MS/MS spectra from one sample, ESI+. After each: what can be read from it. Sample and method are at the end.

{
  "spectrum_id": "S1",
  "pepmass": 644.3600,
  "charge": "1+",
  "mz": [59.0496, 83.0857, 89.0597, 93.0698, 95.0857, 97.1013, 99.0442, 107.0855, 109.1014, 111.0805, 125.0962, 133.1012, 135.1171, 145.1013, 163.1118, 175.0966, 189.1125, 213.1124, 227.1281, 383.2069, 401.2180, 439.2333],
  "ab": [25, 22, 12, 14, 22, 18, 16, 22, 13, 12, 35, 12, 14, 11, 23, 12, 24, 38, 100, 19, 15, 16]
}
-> Small ions: 145.1013 C11H13+, 135.1171 C10H15+, 133.1012 C10H13+, 109.1014 C8H13+, 107.0855 C8H11+, 97.1013 C7H13+, 95.0857 C7H11+, 93.0698 C7H9+, 89.0597 C4H9O2+, 83.0857 C6H11+, 59.0496 C3H7O+. Elutes at 224 s.

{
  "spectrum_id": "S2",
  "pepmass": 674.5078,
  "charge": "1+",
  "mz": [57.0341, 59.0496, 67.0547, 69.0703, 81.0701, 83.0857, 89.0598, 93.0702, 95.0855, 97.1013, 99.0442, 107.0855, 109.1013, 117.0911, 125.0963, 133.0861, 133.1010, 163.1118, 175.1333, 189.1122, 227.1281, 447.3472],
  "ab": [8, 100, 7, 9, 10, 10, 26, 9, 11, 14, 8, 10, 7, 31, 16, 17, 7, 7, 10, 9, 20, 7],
  "label": ["C3H5O+", "C3H7O+", "C5H7+", "C5H9+", "C6H9+", "C6H11+", "C4H9O2+ (*COC(C)CO)", "C7H9+", "C7H11+", "C7H13+", "C5H7O2+", "C8H11+", "C8H13+", "C6H13O2+", "", "C6H13O3+", "C10H13+", "C11H15O+", "C9H19O3+", "C9H17O4+", "C12H19O4+", ""]
}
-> Likely PPG (11), CC(O)COC(C)COC(C)COC(C)COC(C)COC(C)COC(C)COC(C)COC(C)COC(C)COC(C)CO (C33H68O12, [M+NH4]+). Class: Organooxygen compounds. Elutes at 224 s.
Candidates for C33H68O12 [M+NH4]+, with the chance of each: PPG (11), CC(O)COC(C)COC(C)COC(C)COC(C)COC(C)COC(C)COC(C)COC(C)COC(C)COC(C)CO (0.85); other (0.15)

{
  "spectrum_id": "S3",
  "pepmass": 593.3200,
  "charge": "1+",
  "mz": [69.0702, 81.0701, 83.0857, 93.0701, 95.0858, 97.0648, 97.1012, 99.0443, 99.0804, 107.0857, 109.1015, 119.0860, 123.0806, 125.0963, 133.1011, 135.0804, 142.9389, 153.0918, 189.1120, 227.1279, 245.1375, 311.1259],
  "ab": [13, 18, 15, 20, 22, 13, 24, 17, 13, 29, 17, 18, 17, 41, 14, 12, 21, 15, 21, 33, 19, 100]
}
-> Small ions: 133.1011 C10H13+, 119.0860 C9H11+, 109.1015 C8H13+, 107.0857 C8H11+, 97.1012 C7H13+, 95.0858 C7H11+, 93.0701 C7H9+, 83.0857 C6H11+, 81.0701 C6H9+, 69.0702 C5H9+. Formula candidates: C28H49O13+, score 0.08. Elutes at 225 s.

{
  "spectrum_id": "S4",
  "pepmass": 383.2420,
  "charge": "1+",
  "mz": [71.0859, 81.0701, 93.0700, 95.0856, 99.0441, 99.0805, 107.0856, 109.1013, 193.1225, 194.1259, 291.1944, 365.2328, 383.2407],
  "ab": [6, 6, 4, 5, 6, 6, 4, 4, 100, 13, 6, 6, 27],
  "label": ["C5H11+", "C6H9+", "C7H9+", "C7H11+", "C5H7O2+", "C6H11O+", "C8H11+", "C8H13+", "C12H17O2+", "", "C18H27O3+ (loss of C3H8O3)", "C21H33O5+ (loss of H2O)", "precursor"]
}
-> C21H35O6+; most likely C21H34O6 as [M+H]+. No structure assigned. Elutes at 225 s.

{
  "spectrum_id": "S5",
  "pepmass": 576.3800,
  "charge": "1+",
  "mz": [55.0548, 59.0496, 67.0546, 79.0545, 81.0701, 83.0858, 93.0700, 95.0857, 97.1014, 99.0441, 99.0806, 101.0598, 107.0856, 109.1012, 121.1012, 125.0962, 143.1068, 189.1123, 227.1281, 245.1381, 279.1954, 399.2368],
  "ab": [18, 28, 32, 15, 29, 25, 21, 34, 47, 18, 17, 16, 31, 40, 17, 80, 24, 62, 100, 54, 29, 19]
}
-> Small ions: 109.1012 C8H13+, 107.0856 C8H11+, 97.1014 C7H13+, 95.0857 C7H11+, 93.0700 C7H9+, 83.0858 C6H11+, 81.0701 C6H9+, 79.0545 C6H7+, 67.0546 C5H7+, 59.0496 C3H7O+, 55.0548 C4H7+. Elutes at 226 s.

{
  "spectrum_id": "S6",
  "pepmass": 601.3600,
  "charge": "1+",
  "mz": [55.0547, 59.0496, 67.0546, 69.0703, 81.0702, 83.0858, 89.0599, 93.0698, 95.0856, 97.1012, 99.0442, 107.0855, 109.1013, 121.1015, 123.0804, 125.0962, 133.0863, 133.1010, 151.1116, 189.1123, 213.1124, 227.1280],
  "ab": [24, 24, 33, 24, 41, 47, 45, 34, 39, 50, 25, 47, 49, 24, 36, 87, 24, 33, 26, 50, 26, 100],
  "label": ["C4H7+", "C3H7O+", "C5H7+", "C5H9+", "C6H9+", "C6H11+", "C4H9O2+", "C7H9+", "C7H11+", "C7H13+", "C5H7O2+", "C8H11+", "C8H13+", "", "", "", "C6H13O3+", "C10H13+", "C10H15O+", "C9H17O4+", "C11H17O4+", "C12H19O4+"]
}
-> Ion formula probably C31H53O11+. Another ion of the same compound would help confirm this. Elutes at 226 s.

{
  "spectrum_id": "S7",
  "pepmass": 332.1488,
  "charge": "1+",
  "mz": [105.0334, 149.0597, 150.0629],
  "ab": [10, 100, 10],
  "label": ["C7H5O+", "C9H9O2+", ""]
}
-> Tentatively Diethylene glycol dibenzoate, O=C(OCCOCCOC(=O)c1ccccc1)c1ccccc1 (C18H18O5, [M+NH4]+). Class: Benzene and substituted derivatives. Elutes at 226 s.
Candidates for C18H18O5 [M+NH4]+, with the chance of each: Diethylene glycol dibenzoate, O=C(OCCOCCOC(=O)c1ccccc1)c1ccccc1 (0.70); other (0.30)

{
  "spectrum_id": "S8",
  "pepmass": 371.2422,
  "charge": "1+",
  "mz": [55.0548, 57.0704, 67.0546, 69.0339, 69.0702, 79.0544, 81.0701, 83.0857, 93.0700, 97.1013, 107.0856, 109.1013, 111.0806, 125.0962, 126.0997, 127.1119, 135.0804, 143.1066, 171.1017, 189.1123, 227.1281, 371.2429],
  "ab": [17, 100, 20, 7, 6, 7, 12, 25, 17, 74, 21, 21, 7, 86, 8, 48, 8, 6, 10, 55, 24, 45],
  "label": ["C4H7+", "C4H9+", "C5H7+", "C4H5O+", "C5H9+", "C6H7+", "C6H9+", "C6H11+", "C7H9+", "C7H13+", "C8H11+", "C8H13+", "C7H11O+", "", "", "C8H15O+", "C9H11O+", "C8H15O2+", "C9H15O3+", "C9H17O4+", "C12H19O4+", "precursor"]
}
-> Ion formula probably C20H35O6+. Elutes at 226 s.

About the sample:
Organism or sample type: Homo sapiens
Mass spectrometer: Q Exactive
Study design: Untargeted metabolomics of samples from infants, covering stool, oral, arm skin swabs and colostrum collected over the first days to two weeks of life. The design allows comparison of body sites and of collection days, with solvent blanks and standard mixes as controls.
Run details: time: day 0; method: C18 reverse phase, positive ESI, Q Exactive; material: arm skin swab; extract: ethanol-water (9:1)
